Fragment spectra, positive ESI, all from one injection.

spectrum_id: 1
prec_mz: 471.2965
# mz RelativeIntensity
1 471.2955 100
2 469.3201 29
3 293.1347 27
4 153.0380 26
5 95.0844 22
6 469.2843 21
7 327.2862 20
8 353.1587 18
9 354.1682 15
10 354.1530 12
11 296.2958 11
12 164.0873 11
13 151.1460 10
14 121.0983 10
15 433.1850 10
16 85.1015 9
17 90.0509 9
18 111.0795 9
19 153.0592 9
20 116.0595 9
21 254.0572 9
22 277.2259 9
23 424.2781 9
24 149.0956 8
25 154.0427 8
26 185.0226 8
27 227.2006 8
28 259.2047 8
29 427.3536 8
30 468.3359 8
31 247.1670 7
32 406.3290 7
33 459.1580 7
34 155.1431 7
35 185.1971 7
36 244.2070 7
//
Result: Low-mass fragments fit 155.1431 C10H19O+, 85.1015 C6H13+. No formula scored well. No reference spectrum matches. Retention time: 356 s.

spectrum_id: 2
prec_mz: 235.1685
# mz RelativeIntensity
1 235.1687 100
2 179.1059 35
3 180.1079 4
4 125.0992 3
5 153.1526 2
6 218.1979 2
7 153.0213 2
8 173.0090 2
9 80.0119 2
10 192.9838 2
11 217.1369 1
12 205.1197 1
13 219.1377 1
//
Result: Losses from the precursor: C4H8 to 179.1059. Likely formula C15H22O2 ([M+H]+, ion C15H23O2+). A better scan would help confirm this. Retention time: 351 s.

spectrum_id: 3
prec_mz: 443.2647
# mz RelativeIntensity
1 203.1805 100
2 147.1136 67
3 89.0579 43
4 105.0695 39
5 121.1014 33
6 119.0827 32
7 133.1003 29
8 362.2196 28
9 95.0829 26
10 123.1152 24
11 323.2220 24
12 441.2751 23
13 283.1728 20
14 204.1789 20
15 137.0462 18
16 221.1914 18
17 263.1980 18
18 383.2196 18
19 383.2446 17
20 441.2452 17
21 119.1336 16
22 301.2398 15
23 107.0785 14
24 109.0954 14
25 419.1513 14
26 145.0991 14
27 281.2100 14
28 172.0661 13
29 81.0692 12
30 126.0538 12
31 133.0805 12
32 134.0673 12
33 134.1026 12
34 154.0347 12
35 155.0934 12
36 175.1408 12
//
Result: Losses from the precursor: C2H4O2 to 383.2446, C6H10O5 to 281.2100. Composition C23H39O8+; not identified further. A better scan would help confirm this. Much of the strong signal is not assigned to this ion. Retention time: 348 s.

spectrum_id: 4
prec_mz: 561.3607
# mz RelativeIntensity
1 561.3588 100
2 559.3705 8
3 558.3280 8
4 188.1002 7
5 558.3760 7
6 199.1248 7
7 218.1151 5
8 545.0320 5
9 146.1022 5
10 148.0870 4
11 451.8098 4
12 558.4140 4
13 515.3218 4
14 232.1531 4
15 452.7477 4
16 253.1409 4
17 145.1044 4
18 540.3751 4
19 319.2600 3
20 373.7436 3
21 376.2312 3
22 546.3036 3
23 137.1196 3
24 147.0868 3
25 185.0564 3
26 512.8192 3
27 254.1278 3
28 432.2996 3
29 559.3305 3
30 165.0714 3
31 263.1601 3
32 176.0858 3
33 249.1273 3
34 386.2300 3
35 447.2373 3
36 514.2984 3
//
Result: Composition C27H54NaO10+; not identified further. Another ion of the same compound would help confirm this. Retention time: 354 s.

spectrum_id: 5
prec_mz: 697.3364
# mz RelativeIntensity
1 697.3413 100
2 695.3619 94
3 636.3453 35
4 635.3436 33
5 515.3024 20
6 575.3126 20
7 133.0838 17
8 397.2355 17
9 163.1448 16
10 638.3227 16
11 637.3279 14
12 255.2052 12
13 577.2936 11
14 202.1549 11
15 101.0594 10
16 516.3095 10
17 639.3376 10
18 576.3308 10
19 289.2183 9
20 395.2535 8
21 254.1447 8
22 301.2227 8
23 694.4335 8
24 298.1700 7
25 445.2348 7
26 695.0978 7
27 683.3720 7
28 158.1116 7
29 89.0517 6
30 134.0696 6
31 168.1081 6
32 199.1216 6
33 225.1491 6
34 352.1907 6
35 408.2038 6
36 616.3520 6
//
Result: Ion formula probably C33H54NaO14+. A better scan would help confirm this. Retention time: 357 s.

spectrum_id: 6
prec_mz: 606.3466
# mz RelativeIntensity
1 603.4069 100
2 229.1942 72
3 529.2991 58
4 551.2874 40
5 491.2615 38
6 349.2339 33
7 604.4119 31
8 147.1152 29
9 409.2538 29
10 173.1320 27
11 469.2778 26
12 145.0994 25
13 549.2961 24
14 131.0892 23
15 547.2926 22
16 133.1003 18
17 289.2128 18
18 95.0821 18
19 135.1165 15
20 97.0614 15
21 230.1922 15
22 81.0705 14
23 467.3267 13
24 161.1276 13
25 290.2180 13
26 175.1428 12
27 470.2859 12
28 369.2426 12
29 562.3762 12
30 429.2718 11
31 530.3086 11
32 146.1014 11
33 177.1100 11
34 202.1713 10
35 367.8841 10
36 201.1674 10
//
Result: Ion formula probably C29H52NO12+. A better scan would help confirm this. Retention time: 355 s.

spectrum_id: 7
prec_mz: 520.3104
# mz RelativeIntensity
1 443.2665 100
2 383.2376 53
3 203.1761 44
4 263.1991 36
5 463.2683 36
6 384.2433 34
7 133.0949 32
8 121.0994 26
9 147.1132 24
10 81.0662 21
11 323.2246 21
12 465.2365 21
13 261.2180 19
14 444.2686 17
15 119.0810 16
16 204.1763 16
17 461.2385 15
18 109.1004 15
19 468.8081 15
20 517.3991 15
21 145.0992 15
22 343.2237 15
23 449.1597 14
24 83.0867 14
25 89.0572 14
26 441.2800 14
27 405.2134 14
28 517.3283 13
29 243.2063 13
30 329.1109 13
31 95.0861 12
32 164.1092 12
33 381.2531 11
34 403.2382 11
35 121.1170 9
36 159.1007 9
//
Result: Ion formula probably C25H46NO10+. A better scan would help confirm this. Much of the strong signal is not assigned to this ion. Retention time: 347 s.

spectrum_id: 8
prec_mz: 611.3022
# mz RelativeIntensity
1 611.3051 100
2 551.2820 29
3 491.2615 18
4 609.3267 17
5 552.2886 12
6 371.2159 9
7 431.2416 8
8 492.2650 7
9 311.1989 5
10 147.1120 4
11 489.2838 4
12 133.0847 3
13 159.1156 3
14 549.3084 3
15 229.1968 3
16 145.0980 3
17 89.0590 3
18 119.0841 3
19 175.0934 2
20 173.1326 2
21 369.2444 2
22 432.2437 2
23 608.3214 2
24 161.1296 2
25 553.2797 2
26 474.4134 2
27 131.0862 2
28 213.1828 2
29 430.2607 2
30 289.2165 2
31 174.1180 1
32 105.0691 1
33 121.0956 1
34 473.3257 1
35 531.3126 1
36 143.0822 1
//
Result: Losses from the precursor: C2H4O2 to 551.2820. Ion formula probably C29H48NaO12+. A better scan would help confirm this. Retention time: 355 s.

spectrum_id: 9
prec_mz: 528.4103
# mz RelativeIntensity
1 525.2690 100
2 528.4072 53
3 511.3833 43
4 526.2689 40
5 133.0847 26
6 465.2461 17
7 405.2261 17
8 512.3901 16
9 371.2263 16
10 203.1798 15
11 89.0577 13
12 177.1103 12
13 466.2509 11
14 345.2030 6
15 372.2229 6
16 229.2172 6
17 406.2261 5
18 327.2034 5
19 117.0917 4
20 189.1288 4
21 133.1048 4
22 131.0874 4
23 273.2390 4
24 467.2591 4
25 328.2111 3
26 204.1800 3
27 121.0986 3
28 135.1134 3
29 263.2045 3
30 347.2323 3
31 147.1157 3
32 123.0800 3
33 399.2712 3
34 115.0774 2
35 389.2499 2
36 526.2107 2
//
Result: Losses from the precursor: NH3 to 511.3833. Likely formula C26H54O9 ([M+NH4]+, ion C26H58NO9+). Much of the strong signal is not assigned to this ion. Retention time: 350 s.

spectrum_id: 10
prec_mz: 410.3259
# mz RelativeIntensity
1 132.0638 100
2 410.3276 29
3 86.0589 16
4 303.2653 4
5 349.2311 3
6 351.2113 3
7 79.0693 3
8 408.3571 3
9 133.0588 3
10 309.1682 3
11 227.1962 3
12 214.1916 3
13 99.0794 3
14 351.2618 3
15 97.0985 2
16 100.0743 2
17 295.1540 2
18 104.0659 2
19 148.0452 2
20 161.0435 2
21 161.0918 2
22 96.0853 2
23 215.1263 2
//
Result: Ion formula probably C24H44NO4+. A better scan would help confirm this. Much of the strong signal is not assigned to this ion. Retention time: 354 s.

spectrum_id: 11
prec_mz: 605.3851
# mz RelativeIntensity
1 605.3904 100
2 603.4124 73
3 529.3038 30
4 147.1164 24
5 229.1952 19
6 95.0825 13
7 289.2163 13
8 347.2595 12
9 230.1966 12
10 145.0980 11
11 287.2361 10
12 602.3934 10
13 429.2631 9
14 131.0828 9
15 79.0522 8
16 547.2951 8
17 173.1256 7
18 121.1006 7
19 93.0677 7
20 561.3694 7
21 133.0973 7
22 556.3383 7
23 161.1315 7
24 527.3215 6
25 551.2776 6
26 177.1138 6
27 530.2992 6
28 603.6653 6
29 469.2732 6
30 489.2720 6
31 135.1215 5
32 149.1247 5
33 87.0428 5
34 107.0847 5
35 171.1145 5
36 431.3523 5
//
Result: Low-mass fragments fit 161.1315 C12H17+, 147.1164 C11H15+, 121.1006 C9H13+. No formula scored well. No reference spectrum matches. Retention time: 354 s.

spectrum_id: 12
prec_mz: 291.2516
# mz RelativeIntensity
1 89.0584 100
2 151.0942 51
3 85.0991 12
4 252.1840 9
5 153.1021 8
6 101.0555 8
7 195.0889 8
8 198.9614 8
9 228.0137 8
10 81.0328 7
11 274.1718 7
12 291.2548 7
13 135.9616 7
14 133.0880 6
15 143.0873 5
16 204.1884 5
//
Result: Ion formula probably C16H35O4+. A better scan would help confirm this. Retention time: 349 s.

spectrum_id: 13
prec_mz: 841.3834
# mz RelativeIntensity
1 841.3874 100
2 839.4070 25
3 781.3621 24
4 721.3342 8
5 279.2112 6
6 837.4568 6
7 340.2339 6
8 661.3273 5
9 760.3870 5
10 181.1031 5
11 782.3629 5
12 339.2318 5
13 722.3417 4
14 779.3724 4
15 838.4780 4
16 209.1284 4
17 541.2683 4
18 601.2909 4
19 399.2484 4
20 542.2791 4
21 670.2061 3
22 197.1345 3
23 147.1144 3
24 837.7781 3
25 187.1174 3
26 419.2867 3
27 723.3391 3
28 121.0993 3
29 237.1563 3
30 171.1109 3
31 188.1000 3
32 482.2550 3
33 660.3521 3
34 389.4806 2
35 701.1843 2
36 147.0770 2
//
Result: Losses from the precursor: C2H4O2 to 781.3621. Ion formula probably C41H54N8NaO10+. A better scan would help confirm this. Retention time: 358 s.

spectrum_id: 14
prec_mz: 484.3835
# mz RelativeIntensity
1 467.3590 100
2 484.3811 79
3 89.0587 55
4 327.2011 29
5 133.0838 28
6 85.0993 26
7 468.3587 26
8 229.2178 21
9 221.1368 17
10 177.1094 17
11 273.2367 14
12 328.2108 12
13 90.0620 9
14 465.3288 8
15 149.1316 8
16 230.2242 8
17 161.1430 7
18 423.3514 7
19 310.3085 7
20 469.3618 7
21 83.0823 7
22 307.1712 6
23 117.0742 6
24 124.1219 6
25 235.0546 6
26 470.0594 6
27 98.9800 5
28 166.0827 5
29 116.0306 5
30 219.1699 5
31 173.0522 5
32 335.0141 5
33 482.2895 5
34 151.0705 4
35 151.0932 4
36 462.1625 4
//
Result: Likely formula C24H50O8 ([M+NH4]+, ion C24H54NO8+). A better scan would help confirm this. Retention time: 352 s.
Chance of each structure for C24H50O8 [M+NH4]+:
  CCCCCCCCCCOCCOCCOCCOCCOCCOCCOCCO, p=0.24
  CCCCCCCCCCC(O)COCCOCCOCCOCCOCCOCCO, p=0.04
  CCCCCC(CCCC)OCCOCCOCCOCCOCCOCCOCCO, p=0.03
  something else, p=0.69

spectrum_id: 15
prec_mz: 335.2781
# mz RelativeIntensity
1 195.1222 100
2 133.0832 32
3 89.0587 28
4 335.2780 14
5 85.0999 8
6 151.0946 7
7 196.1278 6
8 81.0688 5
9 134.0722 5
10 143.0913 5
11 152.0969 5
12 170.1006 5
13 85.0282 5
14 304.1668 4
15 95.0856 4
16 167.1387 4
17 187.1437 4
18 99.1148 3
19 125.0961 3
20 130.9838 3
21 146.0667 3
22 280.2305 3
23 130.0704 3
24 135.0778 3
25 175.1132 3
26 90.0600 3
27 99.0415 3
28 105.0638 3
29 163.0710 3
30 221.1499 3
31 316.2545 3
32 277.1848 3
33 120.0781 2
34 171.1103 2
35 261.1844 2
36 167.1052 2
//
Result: [M+H]+ of C18H38O5; a weak lead is 2-[2-[2-(2-decoxyethoxy)ethoxy]ethoxy]ethanol, CCCCCCCCCCOCCOCCOCCOCCO or something close to it. A better scan would help confirm this. Retention time: 349 s.
Chance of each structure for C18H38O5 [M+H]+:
  2-[2-[2-(2-decoxyethoxy)ethoxy]ethoxy]ethanol, CCCCCCCCCCOCCOCCOCCOCCO, p=0.51
  2-[2-[2-[2-(3-methylnonoxy)ethoxy]ethoxy]ethoxy]ethanol, CCCCCCC(C)CCOCCOCCOCCOCCO, p=0.05
  2-[2-[2-[2-(2-methylnonoxy)ethoxy]ethoxy]ethoxy]ethanol, CCCCCCCC(C)COCCOCCOCCOCCO, p=0.03
  something else, p=0.41

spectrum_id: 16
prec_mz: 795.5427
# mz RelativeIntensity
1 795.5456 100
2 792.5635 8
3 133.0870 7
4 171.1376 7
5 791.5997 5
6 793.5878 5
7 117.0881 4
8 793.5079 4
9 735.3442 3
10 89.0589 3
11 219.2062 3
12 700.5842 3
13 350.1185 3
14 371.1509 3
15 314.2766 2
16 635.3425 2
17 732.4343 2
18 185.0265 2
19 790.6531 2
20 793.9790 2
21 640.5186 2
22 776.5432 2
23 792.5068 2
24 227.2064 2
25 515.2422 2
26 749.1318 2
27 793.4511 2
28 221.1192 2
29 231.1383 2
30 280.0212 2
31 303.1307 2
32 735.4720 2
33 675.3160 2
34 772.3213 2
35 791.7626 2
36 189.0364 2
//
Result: Ion formula probably C39H80NaO14+. Another ion of the same compound would help confirm this. Retention time: 348 s.

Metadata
Organism or sample type: Homo sapiens
Mass spectrometer: maXis
Study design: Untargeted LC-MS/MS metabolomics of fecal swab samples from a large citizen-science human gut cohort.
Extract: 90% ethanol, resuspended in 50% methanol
Material: feces
Clinical group: unhealthy (not otherwise specified)
Project: AmericanGut3K dataset
Tags: Fecal
MassIVE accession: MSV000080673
